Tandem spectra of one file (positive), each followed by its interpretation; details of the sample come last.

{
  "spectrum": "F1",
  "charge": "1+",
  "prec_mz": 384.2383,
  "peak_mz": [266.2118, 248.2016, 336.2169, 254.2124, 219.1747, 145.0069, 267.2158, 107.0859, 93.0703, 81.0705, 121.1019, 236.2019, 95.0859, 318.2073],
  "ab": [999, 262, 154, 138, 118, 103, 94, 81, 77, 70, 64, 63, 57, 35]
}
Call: Best ion formula, uncertain: C20H34NO6+. Confidence 0.76. RT = 253 s.
Peaks:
81.0705 = C6H9+
93.0703 = C7H9+
95.0859 = C7H11+
107.0859 = C8H11+
121.1019 = C9H13+
219.1747 = C15H23O+
236.2019 = C15H26NO+
248.2016 = C16H26NO+
254.2124 = C15H28NO2+
266.2118 = C16H28NO2+
336.2169 = C19H30NO4+ loss of CH4O2

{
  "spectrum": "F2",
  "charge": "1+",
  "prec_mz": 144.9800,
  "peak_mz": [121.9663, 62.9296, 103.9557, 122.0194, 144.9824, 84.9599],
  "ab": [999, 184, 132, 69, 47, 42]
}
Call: Likely inorganic or metal-containing ion. Confidence 0.80. RT = 256 s

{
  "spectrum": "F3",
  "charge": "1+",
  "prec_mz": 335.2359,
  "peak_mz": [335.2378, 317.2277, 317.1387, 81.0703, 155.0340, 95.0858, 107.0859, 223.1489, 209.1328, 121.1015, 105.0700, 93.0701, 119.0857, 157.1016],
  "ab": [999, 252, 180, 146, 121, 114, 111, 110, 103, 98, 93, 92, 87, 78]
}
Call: Ion formula C24H31O+; adduct and structure open. A better scan would help confirm this. Confidence 0.93. RT = 257 s.
Candidates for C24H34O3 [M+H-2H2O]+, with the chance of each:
3-Oxo-5beta-chola-7,11-dien-24-oic Acid, CC(CCC(=O)O)C1CCC2C3=CCC4CC(=O)CCC4(C)C3C=CC21C: 0.05
CC12CCC(O)CC1=CC(O)C1C2CCC2(C)C(C3=CCCC3)C(=O)CC12: 0.05
something else: 0.90
Peaks:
81.0703 = C6H9+
93.0701 = C7H9+
95.0858 = C7H11+
105.0700 = C8H9+
107.0859 = C8H11+
119.0857 = C9H11+
121.1015 = C9H13+
157.1016 = C12H13+
209.1328 = C16H17+
223.1489 = C17H19+
317.2277 = C24H29+ loss of H2O
335.2378 = C24H31O+ (precursor)

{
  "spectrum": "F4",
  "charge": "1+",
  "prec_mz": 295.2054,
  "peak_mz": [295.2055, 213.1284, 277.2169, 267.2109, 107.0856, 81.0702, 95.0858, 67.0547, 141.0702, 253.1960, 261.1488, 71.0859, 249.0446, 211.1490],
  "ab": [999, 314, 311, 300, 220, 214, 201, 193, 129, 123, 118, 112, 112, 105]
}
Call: Best ion formula, uncertain: C21H27O+. Confidence 0.66. RT = 257 s.
Peaks:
67.0547 = C5H7+
71.0859 = C5H11+
81.0702 = C6H9+
95.0858 = C7H11+
107.0856 = C8H11+
141.0702 = C11H9+
211.1490 = C16H19+ loss of C5H8O
213.1284 = C15H17O+ loss of C6H10
253.1960 = C19H25+ loss of C2H2O
267.2109 = C20H27+ loss of CO
295.2055 = C21H27O+ (precursor)

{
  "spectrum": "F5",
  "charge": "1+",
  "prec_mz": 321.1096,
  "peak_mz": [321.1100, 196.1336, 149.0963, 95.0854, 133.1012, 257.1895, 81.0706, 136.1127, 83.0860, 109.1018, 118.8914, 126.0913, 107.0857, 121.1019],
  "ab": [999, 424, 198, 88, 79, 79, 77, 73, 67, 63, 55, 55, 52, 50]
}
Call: Best ion formula, uncertain: C18H18NaO4+. A better scan would help confirm this. RT = 257 s

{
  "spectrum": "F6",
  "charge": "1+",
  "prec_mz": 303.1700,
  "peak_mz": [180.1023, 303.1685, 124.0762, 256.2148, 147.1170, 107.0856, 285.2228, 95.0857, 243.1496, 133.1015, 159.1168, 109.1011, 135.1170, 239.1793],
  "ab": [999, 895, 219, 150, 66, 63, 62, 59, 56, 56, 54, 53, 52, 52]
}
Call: Fragments with one fitting formula: 159.1168 C12H15+, 147.1170 C11H15+, 135.1170 C10H15+, 133.1015 C10H13+, 124.0762 C7H10NO+, 109.1011 C8H13+, 107.0856 C8H11+, 95.0857 C7H11+. Ranked ion formulas (unconfirmed): C17H23N2O3+ (score 0.27, explains 74%). RT = 255 s

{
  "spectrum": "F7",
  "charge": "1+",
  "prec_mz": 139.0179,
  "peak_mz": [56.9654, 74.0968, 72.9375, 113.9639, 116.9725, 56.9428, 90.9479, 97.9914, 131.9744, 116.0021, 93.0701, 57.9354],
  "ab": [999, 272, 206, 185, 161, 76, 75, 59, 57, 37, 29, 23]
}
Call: Likely inorganic or metal-containing ion. Confidence 0.80. RT = 255 s

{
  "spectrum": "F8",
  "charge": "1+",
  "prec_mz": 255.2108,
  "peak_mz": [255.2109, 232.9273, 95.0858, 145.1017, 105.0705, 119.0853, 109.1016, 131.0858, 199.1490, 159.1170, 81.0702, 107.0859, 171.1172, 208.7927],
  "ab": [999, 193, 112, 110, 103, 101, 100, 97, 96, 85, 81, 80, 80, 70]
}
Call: Ion C19H27+, likely [M+H-2H2O]+ of C19H30O2; structure open. Confidence 0.72. RT = 255 s.
Candidates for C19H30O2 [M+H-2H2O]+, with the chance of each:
CC12C=CCC1C1C(O)CC3CC(O)CCC3(C)C1CC2: 0.08
CC12CCC3C(CCC4CC(O)CCC43C)C1C=CC2O (in silico): 0.03
something else: 0.89
Peaks:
81.0702 = C6H9+
95.0858 = C7H11+
105.0705 = C8H9+
107.0859 = C8H11+
109.1016 = C8H13+
119.0853 = C9H11+
131.0858 = C10H11+
145.1017 = C11H13+
159.1170 = C12H15+ loss of C7H12
171.1172 = C13H15+ loss of C6H12
199.1490 = C15H19+ loss of C4H8
255.2109 = C19H27+ (precursor)

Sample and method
Source: Rattus norvegicus
Mass spectrometer: Q Exactive
Preparation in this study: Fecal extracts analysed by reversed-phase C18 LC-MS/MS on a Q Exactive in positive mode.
Run details: setting: chronic disruption of rhythms; treatment: prebiotic diet; material: feces
Study: ONR Primary - Rat - fecal
